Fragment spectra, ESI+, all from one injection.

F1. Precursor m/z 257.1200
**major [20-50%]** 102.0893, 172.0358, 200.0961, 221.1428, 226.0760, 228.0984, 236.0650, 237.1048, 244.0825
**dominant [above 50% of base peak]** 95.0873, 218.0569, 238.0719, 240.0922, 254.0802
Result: Mass differences fit NH3 to 240.0922, CH5N to 226.0760, HCl to 221.1428. Retention time: 7.1 min.

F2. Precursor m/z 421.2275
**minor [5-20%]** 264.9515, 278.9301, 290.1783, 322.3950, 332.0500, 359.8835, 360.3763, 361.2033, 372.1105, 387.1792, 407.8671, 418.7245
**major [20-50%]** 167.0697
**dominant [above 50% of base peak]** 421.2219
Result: Mass differences fit C2H4O2 to 361.2033. Retention time: 3.1 min.

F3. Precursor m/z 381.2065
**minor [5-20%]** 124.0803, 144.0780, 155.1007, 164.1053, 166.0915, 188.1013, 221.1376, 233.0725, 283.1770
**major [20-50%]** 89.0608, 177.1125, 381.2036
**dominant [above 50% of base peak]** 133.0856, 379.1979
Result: Unknown. Retention time: 3.5 min.

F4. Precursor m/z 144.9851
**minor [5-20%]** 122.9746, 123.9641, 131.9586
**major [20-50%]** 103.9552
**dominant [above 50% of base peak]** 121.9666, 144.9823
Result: Tentative composition C5H2N2NaS+. Some main peaks are unassigned, so the spectrum may be mixed. Retention time: 9.9 min.

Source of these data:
Sample origin: Homo sapiens
MS platform: maXis
Clinical group: healthy
Extract: ethanol-water 1:1
Material: facial skin swab
Method: C18 reverse phase, ESI positive, maXis
Project: Shiseido skin samples
